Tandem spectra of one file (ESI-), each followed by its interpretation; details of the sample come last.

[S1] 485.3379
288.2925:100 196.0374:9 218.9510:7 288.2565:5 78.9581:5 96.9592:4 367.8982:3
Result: Ranked ion formulas (unconfirmed): C29H45N2O4- (score 0.12, explains 51%). RT 208 s.

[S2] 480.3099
255.2329:100[C16H31O2-] 224.0688:8 78.9578:6 480.3076:4[precursor] 217.1641:2 168.0423:2 242.0793:2
Result: Likely formula C23H48NO7P ([M-H]-, ion C23H47NO7P-). Likely class: Glycerophospholipids. Confidence 0.99. RT 210 s.
Structure candidates for C23H48NO7P [M-H]-, most likely first: 0.30 CCCCCCCCCCCCCCCC(=O)OCC(O)COP(=O)(O)OCCN(C)C; 0.70 not listed

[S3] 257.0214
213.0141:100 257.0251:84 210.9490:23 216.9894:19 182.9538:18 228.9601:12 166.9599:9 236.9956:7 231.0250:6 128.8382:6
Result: Reads as nickel adduct ion (NiC6H16N2O3Cl-). Confidence 0.73. RT 213 s.

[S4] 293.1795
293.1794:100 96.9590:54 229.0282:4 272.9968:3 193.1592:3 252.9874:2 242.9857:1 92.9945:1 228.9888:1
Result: Likely formula C14H30O4S ([M-H]-, ion C14H29O4S-). RT 213 s.

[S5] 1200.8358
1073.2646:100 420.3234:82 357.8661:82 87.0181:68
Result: Tentative composition C62H110N11O12-. Much of the strong signal is not assigned to this ion. RT 214 s.

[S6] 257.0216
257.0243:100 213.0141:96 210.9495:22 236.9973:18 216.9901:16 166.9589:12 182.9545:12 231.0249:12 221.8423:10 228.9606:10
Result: Reads as nickel adduct ion (NiC6H16N2O3Cl-). Confidence 0.73. RT 225 s.

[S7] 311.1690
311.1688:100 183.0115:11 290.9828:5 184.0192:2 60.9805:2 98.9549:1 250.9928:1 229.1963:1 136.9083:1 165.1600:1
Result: Likely formula C17H28O3S ([M-H]-, ion C17H27O3S-). RT 229 s.

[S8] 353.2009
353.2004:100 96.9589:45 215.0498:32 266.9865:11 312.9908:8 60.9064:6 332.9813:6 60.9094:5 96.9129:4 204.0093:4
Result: The ion is C16H33O6S-. Another ion of the same compound would help confirm this. RT 231 s.

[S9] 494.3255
269.2490:100[C17H33O2-] 224.0694:9[C7H15NO5P-] 218.9477:8 218.9257:6 78.9579:5 148.1594:3 307.0798:3 254.0322:3
Result: Likely formula C24H50NO7P ([M-H]-, ion C24H49NO7P-). Likely class: Glycerophospholipids. Confidence 0.89. RT 232 s.

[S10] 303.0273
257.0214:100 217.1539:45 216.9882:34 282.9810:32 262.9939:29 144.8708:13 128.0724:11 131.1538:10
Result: Mass differences fit CH2O2 to 257.0214. RT 233 s.

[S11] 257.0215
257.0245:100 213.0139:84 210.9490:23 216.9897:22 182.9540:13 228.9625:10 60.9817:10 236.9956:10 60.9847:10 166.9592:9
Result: Reads as nickel adduct ion (NiC6H16N2O3Cl-). Confidence 0.73. RT 236 s.

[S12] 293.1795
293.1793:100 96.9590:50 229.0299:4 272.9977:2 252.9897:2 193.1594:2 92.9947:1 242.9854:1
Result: Likely formula C14H30O4S ([M-H]-, ion C14H29O4S-). RT 236 s.

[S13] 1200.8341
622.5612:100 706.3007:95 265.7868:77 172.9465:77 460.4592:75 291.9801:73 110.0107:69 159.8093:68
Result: Likely formula C62H111N11O12 ([M-H]-, ion C62H110N11O12-). Much of the strong signal is not assigned to this ion. RT 240 s.

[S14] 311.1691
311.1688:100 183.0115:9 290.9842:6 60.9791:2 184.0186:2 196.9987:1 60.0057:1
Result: Likely formula C17H28O3S ([M-H]-, ion C17H27O3S-). RT 241 s.

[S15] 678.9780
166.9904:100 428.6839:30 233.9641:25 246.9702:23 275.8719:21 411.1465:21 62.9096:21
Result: Likely inorganic or metal-containing ion. Confidence 0.65. RT 241 s.

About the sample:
Sample origin: Mus musculus
Instrument: Thermo Q Exactive HF-X Orbitrap
Preparation in this study: Flash-frozen liver crushed, extracted with water/methanol/MTBE with EquiSplash internal standard, reconstituted in IPA; RP C18 BEH LC, positive/negative switching, top 5 DDA on Q Exactive.
Method: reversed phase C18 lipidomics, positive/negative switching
Material: liver
Strain: C57BL/6J
Genotype: p53 K316P mutant
Extract: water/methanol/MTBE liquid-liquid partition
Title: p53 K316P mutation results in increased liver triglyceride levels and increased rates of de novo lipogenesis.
